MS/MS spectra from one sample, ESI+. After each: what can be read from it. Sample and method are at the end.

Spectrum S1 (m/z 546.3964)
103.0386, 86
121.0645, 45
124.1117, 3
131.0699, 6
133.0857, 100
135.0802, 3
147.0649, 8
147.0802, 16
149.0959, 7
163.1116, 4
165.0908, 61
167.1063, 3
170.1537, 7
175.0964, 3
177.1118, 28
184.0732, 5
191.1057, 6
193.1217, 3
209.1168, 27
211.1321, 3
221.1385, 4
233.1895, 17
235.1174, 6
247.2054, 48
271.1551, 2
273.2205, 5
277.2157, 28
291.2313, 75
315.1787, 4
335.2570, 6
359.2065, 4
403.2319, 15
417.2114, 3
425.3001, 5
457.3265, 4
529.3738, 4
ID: By mass alone: 170.1537 C10H20NO+, 149.0959 C10H13O+, 147.0649 C6H11O4+, 133.0857 C6H13O3+, 131.0699 C6H11O3+, 121.0645 C8H9O+, 103.0386 C4H7O3+. Commonly read as 133.0857 (polyethylene glycol unit), though other structures fit. Formula: undetermined. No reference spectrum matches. tR 730 s.

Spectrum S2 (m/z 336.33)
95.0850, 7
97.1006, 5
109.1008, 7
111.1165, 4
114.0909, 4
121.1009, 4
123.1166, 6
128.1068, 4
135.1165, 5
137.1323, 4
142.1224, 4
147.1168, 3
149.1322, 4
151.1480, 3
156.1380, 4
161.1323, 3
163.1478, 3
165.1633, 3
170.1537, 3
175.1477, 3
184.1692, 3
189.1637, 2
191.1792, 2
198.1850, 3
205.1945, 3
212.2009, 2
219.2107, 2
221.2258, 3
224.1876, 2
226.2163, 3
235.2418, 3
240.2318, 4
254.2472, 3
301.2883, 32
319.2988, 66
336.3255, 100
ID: By mass alone: 135.1165 C10H15+, 128.1068 C7H14NO+, 123.1166 C9H15+, 121.1009 C9H13+, 114.0909 C6H12NO+, 111.1165 C8H15+, 109.1008 C8H13+, 97.1006 C7H13+, 95.0850 C7H11+. Formula: undetermined. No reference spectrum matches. tR 1476 s.

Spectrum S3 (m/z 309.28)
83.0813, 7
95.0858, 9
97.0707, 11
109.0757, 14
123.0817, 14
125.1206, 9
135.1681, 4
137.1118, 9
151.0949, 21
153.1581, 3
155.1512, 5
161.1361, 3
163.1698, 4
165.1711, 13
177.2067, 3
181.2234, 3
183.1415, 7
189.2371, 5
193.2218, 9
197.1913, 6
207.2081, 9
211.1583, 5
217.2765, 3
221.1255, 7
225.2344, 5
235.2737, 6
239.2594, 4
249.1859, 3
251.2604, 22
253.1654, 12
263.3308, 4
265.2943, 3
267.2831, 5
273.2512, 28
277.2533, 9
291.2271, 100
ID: By mass alone: 109.0757 C6H9N2+, 95.0858 C7H11+. Formula: undetermined. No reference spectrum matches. tR 1322 s.

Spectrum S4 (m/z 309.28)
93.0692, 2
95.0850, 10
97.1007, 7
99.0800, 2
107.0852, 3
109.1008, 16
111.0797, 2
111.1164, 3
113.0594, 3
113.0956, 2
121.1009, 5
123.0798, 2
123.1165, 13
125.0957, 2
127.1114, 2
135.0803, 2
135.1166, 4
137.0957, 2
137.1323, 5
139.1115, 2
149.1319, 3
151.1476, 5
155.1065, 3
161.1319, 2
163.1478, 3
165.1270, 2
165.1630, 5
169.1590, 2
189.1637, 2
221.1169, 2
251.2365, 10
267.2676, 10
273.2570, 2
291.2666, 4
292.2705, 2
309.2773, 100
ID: By mass alone: 169.1590 C11H21O+, 165.1630 C12H21+, 165.1270 C11H17O+, 163.1478 C12H19+, 155.1065 C9H15O2+, 151.1476 C11H19+, 149.1319 C11H17+, 139.1115 C9H15O+, 137.1323 C10H17+, 137.0957 C9H13O+, 135.1166 C10H15+, 127.1114 C8H15O+, 125.0957 C8H13O+, 123.1165 C9H15+, 121.1009 C9H13+, 113.0594 C6H9O2+, 111.1164 C8H15+, 109.1008 C8H13+, 107.0852 C8H11+, 97.1007 C7H13+, 95.0850 C7H11+, 93.0692 C7H9+. Formula: undetermined. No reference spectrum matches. tR 1226 s.

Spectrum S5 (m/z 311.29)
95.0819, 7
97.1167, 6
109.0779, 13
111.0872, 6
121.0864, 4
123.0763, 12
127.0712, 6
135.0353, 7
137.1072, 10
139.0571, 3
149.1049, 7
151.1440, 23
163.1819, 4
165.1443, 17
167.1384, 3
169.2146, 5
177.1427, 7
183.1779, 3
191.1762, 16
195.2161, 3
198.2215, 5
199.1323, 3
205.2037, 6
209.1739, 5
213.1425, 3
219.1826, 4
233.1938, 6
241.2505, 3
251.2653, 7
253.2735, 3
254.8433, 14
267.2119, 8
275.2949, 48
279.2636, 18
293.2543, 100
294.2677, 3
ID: Formula: undetermined. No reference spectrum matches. tR 1262 s.

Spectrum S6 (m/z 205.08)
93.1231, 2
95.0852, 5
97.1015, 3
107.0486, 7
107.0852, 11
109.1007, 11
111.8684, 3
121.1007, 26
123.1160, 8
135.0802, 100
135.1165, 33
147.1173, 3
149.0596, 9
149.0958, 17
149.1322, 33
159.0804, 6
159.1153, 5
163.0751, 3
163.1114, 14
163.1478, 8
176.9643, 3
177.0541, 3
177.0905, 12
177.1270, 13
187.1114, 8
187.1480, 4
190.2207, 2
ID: Formula: undetermined. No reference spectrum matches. tR 1494 s.

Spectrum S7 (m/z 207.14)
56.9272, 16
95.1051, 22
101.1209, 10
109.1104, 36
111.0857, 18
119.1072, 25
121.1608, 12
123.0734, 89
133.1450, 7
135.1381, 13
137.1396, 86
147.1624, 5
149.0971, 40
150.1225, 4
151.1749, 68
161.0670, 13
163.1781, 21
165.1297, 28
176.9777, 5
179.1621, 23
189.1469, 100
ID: By mass alone: 133.1450 C5H17N4+. Formula: undetermined. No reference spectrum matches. tR 678 s.

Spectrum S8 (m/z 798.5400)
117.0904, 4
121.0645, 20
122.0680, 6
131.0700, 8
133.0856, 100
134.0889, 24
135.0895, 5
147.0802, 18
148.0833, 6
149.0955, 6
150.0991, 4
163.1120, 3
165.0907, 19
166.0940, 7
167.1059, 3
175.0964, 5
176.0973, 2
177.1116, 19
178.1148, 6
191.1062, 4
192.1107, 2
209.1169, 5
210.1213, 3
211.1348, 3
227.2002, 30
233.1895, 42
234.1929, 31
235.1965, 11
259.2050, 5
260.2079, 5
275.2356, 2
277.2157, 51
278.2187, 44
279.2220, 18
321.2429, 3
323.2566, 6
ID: By mass alone: 133.0856 C6H13O3+, 131.0700 C6H11O3+, 121.0645 C8H9O+. Commonly read as 133.0856 (polyethylene glycol unit), though other structures fit. Formula: undetermined. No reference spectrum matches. tR 747 s.

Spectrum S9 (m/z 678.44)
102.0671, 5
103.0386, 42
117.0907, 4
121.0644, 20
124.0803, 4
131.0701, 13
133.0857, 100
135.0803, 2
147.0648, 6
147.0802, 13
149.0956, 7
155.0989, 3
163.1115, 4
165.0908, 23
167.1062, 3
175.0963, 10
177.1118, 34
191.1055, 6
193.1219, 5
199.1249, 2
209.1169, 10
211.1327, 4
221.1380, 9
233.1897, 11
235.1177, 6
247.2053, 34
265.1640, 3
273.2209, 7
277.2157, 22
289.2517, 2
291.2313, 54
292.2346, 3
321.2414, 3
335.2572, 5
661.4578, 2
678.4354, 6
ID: By mass alone: 149.0956 C10H13O+, 133.0857 C6H13O3+, 131.0701 C6H11O3+, 121.0644 C8H9O+, 103.0386 C4H7O3+. Commonly read as 133.0857 (polyethylene glycol unit), though other structures fit. Formula: undetermined. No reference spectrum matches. tR 756 s.

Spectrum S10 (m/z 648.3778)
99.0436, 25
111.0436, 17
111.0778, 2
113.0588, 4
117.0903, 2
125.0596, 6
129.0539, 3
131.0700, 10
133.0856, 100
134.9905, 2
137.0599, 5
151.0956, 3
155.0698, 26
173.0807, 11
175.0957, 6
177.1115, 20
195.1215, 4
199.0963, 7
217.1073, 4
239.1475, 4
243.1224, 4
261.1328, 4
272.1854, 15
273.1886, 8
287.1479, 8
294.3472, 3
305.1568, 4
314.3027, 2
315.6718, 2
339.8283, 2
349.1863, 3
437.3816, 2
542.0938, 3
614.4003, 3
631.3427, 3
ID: By mass alone: 155.0698 C8H11O3+, 133.0856 C6H13O3+, 131.0700 C6H11O3+, 125.0596 C7H9O2+, 111.0436 C6H7O2+. Commonly read as 133.0856 (polyethylene glycol unit), though other structures fit. Formula: undetermined. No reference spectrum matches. tR 271 s.

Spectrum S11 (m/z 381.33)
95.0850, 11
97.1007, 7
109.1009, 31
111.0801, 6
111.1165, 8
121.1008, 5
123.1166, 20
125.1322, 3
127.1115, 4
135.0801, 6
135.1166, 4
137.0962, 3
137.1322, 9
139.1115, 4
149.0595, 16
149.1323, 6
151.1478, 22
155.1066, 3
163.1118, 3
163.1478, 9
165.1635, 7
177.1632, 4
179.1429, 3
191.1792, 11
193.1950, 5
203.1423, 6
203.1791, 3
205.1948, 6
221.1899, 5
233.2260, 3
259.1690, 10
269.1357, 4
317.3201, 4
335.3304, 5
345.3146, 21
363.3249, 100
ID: By mass alone: 165.1635 C12H21+, 163.1478 C12H19+, 151.1478 C11H19+, 149.1323 C11H17+, 137.1322 C10H17+, 135.0801 C9H11O+, 123.1166 C9H15+, 111.1165 C8H15+, 111.0801 C7H11O+, 109.1009 C8H13+, 97.1007 C7H13+, 95.0850 C7H11+. Formula: undetermined. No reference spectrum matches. tR 1280 s.

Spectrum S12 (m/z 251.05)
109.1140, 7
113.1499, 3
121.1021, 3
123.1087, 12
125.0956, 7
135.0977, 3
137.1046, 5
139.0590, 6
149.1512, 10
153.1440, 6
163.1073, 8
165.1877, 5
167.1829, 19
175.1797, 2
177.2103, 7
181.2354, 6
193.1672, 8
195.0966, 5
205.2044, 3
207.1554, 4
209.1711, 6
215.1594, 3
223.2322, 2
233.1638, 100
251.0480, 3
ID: Formula: undetermined. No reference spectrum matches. tR 1160 s.

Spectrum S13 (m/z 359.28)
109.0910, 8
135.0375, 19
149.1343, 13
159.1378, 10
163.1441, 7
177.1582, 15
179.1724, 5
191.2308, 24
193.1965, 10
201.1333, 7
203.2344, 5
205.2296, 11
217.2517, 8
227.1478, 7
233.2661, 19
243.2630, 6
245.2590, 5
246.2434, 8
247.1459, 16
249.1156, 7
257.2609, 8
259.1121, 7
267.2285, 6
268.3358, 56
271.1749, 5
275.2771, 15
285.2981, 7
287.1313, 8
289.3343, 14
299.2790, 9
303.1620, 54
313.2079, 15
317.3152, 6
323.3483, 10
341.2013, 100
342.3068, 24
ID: By mass alone: 159.1378 C9H19O2+. Formula: undetermined. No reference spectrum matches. tR 1490 s.

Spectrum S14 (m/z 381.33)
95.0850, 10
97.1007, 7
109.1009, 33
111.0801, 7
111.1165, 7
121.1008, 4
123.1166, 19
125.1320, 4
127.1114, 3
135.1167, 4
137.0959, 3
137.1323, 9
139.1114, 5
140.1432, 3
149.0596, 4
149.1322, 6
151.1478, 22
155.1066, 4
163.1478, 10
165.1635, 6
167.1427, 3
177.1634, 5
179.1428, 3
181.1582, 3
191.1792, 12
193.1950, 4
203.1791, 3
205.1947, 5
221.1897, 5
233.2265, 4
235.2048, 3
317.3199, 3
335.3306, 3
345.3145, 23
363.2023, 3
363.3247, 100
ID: By mass alone: 165.1635 C12H21+, 163.1478 C12H19+, 151.1478 C11H19+, 149.1322 C11H17+, 139.1114 C9H15O+, 137.1323 C10H17+, 123.1166 C9H15+, 111.1165 C8H15+, 111.0801 C7H11O+, 109.1009 C8H13+, 97.1007 C7H13+, 95.0850 C7H11+. Formula: undetermined. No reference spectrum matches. tR 1030 s.

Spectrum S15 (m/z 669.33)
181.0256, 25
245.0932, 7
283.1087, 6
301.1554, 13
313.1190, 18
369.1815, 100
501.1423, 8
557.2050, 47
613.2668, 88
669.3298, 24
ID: Formula: undetermined. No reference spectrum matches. tR 1268 s.

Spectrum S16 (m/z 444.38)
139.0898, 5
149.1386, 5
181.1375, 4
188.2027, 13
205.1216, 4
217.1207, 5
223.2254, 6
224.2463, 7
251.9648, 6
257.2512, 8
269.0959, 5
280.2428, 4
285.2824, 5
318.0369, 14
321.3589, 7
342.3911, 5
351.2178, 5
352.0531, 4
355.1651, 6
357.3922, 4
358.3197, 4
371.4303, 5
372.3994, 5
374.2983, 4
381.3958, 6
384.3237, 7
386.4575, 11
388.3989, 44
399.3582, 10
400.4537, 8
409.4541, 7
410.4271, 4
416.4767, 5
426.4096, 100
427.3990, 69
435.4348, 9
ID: By mass alone: 149.1386 C5H17N4O+. Formula: undetermined. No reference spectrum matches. tR 1497 s.

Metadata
Organism: Homo sapiens
MS platform: LTQ Orbitrap Velos
Method: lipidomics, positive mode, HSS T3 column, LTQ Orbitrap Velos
Time: 36 h
Treatment: icMERS-CoV infection
Material: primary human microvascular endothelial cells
Extract: MPLEx chloroform phase (lipids)
Study: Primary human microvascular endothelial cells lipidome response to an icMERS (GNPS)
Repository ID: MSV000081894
